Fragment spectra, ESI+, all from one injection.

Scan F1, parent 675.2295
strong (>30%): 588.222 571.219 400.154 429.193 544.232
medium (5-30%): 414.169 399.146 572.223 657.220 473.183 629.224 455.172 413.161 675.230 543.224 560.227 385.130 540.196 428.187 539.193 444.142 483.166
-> Mass differences fit H2O to 657.220, CH2O2 to 629.224. Collision energy 27.5.

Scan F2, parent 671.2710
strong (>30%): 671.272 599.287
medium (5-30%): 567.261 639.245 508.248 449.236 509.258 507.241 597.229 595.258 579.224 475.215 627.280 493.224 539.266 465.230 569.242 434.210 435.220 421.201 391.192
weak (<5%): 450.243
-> Likely formula C36H38N4O9 ([M+H]+, ion C36H39N4O9+). Likely class: Tetrapyrroles and derivatives. Confidence 0.80. Collision energy 27.5.
Annotated peaks: 421.201 = C26H29O5+; 435.220 = C28H27N4O+; 450.243 = C31H32NO2+; 509.258 = C33H35NO4+•; 579.224 = C33H31N4O6+ loss of C3H8O3; 599.287 = C34H39N4O6+ loss of C2O3; 639.245 = C35H35N4O8+ loss of CH4O; 671.272 = C36H39N4O9+ precursor

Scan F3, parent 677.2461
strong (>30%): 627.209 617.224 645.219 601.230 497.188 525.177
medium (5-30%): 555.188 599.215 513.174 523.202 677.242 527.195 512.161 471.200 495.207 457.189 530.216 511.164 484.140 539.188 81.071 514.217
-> Mass differences fit CH4O to 645.219. Low-mass fragments fit 81.071 C6H9+. Collision energy 27.5.

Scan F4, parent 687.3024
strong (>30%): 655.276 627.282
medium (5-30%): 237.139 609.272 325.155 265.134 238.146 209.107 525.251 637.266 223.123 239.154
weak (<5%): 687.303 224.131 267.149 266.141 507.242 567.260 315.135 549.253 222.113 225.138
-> Likely formula C37H42N4O9 ([M+H]+, ion C37H43N4O9+). Likely class: Tetrapyrroles and derivatives. Confidence 0.78. Collision energy 27.5.
Annotated peaks: 209.107 = C14H13N2+; 223.123 = C15H15N2+; 237.139 = C16H17N2+; 239.154 = C16H19N2+; 265.134 = C17H17N2O+; 325.155 = C19H21N2O3+; 525.251 = C31H33N4O4+ loss of C6H10O5; 609.272 = C35H37N4O6+ loss of C2H6O3; 627.282 = C35H39N4O7+ loss of C2H4O2; 637.266 = C36H37N4O7+ loss of CH6O2; 655.276 = C36H39N4O8+ loss of CH4O; 687.303 = C37H43N4O9+ precursor

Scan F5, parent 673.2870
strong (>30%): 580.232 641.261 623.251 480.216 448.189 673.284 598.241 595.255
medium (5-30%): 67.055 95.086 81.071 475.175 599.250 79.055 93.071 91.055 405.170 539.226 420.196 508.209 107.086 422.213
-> Mass differences fit CH4O to 641.261. Low-mass fragments fit 107.086 C8H11+, 95.086 C7H11+, 93.071 C7H9+, 91.055 C7H7+. Often a marker: 91.055 (benzyl or tropylium); isomers are possible. Ranked ion formulas (unconfirmed): C36H41N4O9+ (81% of fragment height). Collision energy 27.5.

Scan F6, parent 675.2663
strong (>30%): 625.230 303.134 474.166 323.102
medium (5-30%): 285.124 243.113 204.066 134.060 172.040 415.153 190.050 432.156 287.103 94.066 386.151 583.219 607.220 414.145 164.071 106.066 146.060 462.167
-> Low-mass fragments fit 106.066 C7H8N+, 94.066 C6H8N+. Ranked ion formulas (unconfirmed): C35H39N4O10+ (100% of fragment height). Collision energy 27.5.

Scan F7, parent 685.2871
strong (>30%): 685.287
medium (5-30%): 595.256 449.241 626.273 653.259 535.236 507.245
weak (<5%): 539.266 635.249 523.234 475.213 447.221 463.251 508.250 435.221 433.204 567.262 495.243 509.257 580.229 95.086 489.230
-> Mass differences fit C6H10O5 to 523.234, C6H8O6 to 509.257. Low-mass fragments fit 95.086 C7H11+. Ranked ion formulas (unconfirmed): C37H41N4O9+ (94% of fragment height). Collision energy 27.5.

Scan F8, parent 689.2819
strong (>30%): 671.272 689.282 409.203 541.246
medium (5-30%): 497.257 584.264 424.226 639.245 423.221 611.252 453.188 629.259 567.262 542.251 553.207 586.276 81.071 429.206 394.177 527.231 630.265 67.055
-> Mass differences fit H2O to 671.272. Ranked ion formulas (unconfirmed): C36H41N4O10+ (90% of fragment height). Collision energy 27.5.

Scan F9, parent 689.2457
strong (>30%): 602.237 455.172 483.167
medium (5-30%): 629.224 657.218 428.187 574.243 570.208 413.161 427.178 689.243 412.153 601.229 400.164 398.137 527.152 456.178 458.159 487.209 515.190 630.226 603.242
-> Best ion formula, uncertain: C35H37N4O11+. Confidence 0.81. Collision energy 27.5.
Annotated peaks: 427.178 = C25H23N4O3+; 487.209 = C25H31N2O8+; 570.208 = C28H32N3O10+ loss of C7H5NO; 601.229 = C32H33N4O8+ loss of C3H4O3; 629.224 = C33H33N4O9+ loss of C2H4O2; 657.218 = C34H33N4O10+ loss of CH4O; 689.243 = C35H37N4O11+ precursor

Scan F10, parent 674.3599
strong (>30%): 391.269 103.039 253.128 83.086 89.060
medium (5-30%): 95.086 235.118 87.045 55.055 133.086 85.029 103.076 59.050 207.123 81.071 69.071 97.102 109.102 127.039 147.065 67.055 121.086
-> Low-mass fragments fit 147.065 C6H11O4+, 133.086 C6H13O3+, 127.039 C6H7O3+, 121.086 C5H13O3+, 109.102 C8H13+, 103.076 C5H11O2+, 103.039 C4H7O3+, 97.102 C7H13+, 95.086 C7H11+, 89.060 C4H9O2+, 87.045 C4H7O2+, 85.029 C4H5O2+. Often a marker: 133.086 (polyethylene glycol unit), 89.060 (polyethylene glycol unit); isomers are possible. Ranked ion formulas (unconfirmed): C29H56NO16+ (77% of fragment height). Collision energy 27.5.

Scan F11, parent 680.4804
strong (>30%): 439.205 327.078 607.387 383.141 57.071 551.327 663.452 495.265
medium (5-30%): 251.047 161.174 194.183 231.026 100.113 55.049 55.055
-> Tentatively Tris(2,4-di-tert-butylphenyl)phosphate, CC(C)(C)c1ccc(OP(=O)(Oc2ccc(C(C)(C)C)cc2C(C)(C)C)Oc2ccc(C(C)(C)C)cc2C(C)(C)C)c(C(C)(C)C)c1 (C42H63O4P, [M+NH4]+). Likely class: Organic phosphoric acids and derivatives. Confidence 0.69. Collision energy 27.5.
Annotated peaks: 55.055 = C4H7+; 57.071 = C4H9+; 251.047 = C12H12O4P+; 327.078 = C18H16O4P+; 383.141 = C22H24O4P+; 439.205 = C26H32O4P+; 495.265 = C30H40O4P+ loss of C12H27N
Ranked candidates for C42H63O4P [M+NH4]+: Tris(2,4-di-tert-butylphenyl)phosphate, CC(C)(C)c1ccc(OP(=O)(Oc2ccc(C(C)(C)C)cc2C(C)(C)C)Oc2ccc(C(C)(C)C)cc2C(C)(C)C)c(C(C)(C)C)c1 0.69; other 0.31

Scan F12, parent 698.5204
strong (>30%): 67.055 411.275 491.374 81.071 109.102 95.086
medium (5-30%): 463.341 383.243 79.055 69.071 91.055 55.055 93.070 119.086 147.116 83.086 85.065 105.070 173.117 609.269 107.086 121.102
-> Likely formula C39H68O9 ([M+NH4]+, ion C39H72NO9+). Confidence 0.71. Collision energy 27.5.
Annotated peaks: 55.055 = C4H7+; 67.055 = C5H7+; 69.071 = C5H9+; 79.055 = C6H7+; 81.071 = C6H9+; 83.086 = C6H11+; 85.065 = C5H9O+; 91.055 = C7H7+; 93.070 = C7H9+; 95.086 = C7H11+; 105.070 = C8H9+; 107.086 = C8H11+; 109.102 = C8H13+; 119.086 = C9H11+; 121.102 = C9H13+; 147.116 = C11H15+; 173.117 = C9H17O3+; 383.243 = C21H35O6+; 411.275 = C23H39O6+; 491.374 = C30H51O5+

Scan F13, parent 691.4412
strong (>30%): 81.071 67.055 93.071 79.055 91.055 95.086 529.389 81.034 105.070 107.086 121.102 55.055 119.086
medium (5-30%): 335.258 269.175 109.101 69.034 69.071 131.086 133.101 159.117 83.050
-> Best ion formula, uncertain: C39H63O10+. Confidence 0.56. Collision energy 27.5.
Annotated peaks: 55.055 = C4H7+; 67.055 = C5H7+; 69.034 = C4H5O+; 69.071 = C5H9+; 79.055 = C6H7+; 81.034 = C5H5O+; 81.071 = C6H9+; 83.050 = C5H7O+; 91.055 = C7H7+; 93.071 = C7H9+; 95.086 = C7H11+; 105.070 = C8H9+; 107.086 = C8H11+; 109.101 = C8H13+; 119.086 = C9H11+; 121.102 = C9H13+; 131.086 = C10H11+; 133.101 = C10H13+; 159.117 = C12H15+; 269.175 = C15H25O4+; 335.258 = C21H35O3+; 529.389 = C33H53O5+ loss of C6H10O5

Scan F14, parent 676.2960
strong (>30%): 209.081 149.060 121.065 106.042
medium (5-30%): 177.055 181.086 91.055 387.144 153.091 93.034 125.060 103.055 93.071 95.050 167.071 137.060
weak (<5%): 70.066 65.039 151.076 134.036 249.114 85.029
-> Likely formula C34H42O13 ([M+NH4]+, ion C34H46NO13+). Confidence 0.82. Collision energy 27.5.
Annotated peaks: 65.039 = C5H5+; 91.055 = C7H7+; 93.034 = C6H5O+; 93.071 = C7H9+; 95.050 = C6H7O+; 103.055 = C8H7+; 106.042 = C7H6O+•; 121.065 = C8H9O+; 125.060 = C7H9O2+; 137.060 = C8H9O2+; 149.060 = C9H9O2+; 153.091 = C9H13O2+; 167.071 = C9H11O3+; 177.055 = C10H9O3+; 181.086 = C10H13O3+; 209.081 = C11H13O4+; 387.144 = C21H23O7+

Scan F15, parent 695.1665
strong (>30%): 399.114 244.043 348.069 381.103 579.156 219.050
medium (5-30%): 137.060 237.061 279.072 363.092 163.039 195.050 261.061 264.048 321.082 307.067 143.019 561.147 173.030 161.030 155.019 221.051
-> Ranked ion formulas (unconfirmed): C27H35O21+ (97% of fragment height); C40H27N2O10+ (97% of fragment height). Top candidate: [M+H]+ of C27H34O21. Assuming C27H35O21+: assigned ions: 579.156 C23H31O17+, 561.147 C23H29O16+, 399.114 C14H23O13+, 381.103 C14H21O12+, 363.092 C14H19O11+, 321.082 C12H17O10+, 307.067 C11H15O10+, 279.072 C10H15O9+, 261.061 C10H13O8+, 237.061 C8H13O8+, 219.050 C8H11O7+, 195.050 C6H11O7+, 173.030 C3H9O8+, 163.039 C9H7O3+, 155.019 C3H7O7+, 143.019 C2H7O7+, 137.060 C8H9O2+. Collision energy 27.5.

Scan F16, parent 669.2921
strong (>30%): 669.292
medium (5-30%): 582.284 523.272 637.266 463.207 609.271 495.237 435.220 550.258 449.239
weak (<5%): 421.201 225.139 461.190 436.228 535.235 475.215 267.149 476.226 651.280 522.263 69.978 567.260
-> Likely formula C37H40N4O8 ([M+H]+, ion C37H41N4O8+). Likely class: Tetrapyrroles and derivatives. Confidence 0.86. Collision energy 27.5.
Annotated peaks: 225.139 = C15H17N2+; 421.201 = C26H29O5+; 436.228 = C30H30NO2+; 449.239 = C22H33N4O6+; 461.190 = C35H25O+; 475.215 = C32H29NO3+•; 476.226 = C35H28N2+•; 495.237 = C27H33N3O6+•; 523.272 = C32H35N4O3+ loss of C5H6O5; 535.235 = C32H31N4O4+ loss of C5H10O4; 567.260 = C33H35N4O5+ loss of C4H6O3; 609.271 = C35H37N4O6+ loss of C2H4O2; 637.266 = C36H37N4O7+ loss of CH4O; 669.292 = C37H41N4O8+ precursor

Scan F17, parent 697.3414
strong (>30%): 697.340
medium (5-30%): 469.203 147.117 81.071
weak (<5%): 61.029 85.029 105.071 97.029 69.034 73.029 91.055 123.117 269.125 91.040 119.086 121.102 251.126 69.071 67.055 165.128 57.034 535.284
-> Best ion formula, uncertain: C33H54NaO14+. Confidence 0.64. Collision energy 27.5.
Annotated peaks: 57.034 = C3H5O+; 61.029 = C2H5O2+; 67.055 = C5H7+; 69.034 = C4H5O+; 69.071 = C5H9+; 73.029 = C3H5O2+; 81.071 = C6H9+; 85.029 = C4H5O2+; 91.040 = C3H7O3+; 91.055 = C7H7+; 97.029 = C5H5O2+; 105.071 = C8H9+; 119.086 = C9H11+; 121.102 = C9H13+; 123.117 = C9H15+; 147.117 = C11H15+; 165.128 = C11H17O+; 251.126 = C12H20NaO4+; 269.125 = C10H21O8+; 697.340 = C33H54NaO14+ precursor

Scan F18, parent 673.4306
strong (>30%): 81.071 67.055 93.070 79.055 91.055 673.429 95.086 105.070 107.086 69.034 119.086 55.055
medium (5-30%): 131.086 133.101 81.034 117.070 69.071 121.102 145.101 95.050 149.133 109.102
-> Low-mass fragments fit 149.133 C11H17+, 145.101 C11H13+, 133.101 C10H13+, 131.086 C10H11+, 121.102 C9H13+, 119.086 C9H11+, 117.070 C9H9+, 109.102 C8H13+, 107.086 C8H11+, 105.070 C8H9+, 95.086 C7H11+, 95.050 C6H7O+, 93.070 C7H9+, 91.055 C7H7+, 81.071 C6H9+. Often a marker: 91.055 (benzyl or tropylium); isomers are possible. Collision energy 27.5.

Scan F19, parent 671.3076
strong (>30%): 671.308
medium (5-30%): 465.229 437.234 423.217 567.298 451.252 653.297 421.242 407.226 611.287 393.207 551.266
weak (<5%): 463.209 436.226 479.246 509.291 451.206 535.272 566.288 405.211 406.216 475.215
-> Mass differences fit H2O to 653.297, C2H4O2 to 611.287. Ranked ion formulas (unconfirmed): C37H43N4O8+ (100% of fragment height). Collision energy 27.5.

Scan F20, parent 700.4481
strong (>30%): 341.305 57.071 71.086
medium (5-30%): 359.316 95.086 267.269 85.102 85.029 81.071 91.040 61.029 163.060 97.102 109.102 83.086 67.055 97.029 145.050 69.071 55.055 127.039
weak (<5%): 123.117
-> Best ion formula, uncertain: C33H66NO14+. Collision energy 27.5.
Annotated peaks: 55.055 = C4H7+; 57.071 = C4H9+; 61.029 = C2H5O2+; 67.055 = C5H7+; 69.071 = C5H9+; 71.086 = C5H11+; 81.071 = C6H9+; 83.086 = C6H11+; 85.029 = C4H5O2+; 85.102 = C6H13+; 91.040 = C3H7O3+; 95.086 = C7H11+; 97.029 = C5H5O2+; 97.102 = C7H13+; 109.102 = C8H13+; 123.117 = C9H15+; 127.039 = C6H7O3+; 145.050 = C6H9O4+; 163.060 = C6H11O5+; 267.269 = C18H35O+; 341.305 = C21H41O3+; 359.316 = C21H43O4+

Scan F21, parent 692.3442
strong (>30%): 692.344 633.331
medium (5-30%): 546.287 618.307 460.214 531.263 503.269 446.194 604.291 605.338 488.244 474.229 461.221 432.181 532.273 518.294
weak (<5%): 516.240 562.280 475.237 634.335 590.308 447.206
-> Mass differences fit C6H10O4 to 546.287. Ranked ion formulas (unconfirmed): C34H55NNaO10S+ (97% of fragment height). Collision energy 27.5.

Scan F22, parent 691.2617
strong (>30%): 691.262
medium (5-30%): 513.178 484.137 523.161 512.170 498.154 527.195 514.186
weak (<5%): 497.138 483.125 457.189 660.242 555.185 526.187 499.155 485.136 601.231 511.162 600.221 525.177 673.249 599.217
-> Ranked ion formulas (unconfirmed): C35H39N4O11+ (97% of fragment height). Collision energy 27.5.

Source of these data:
Study organism: Ficus carica
Mass spectrometer: Q Exactive
Title: Reference metabolome of Ficus carica, several tissues, redundant spectra removed
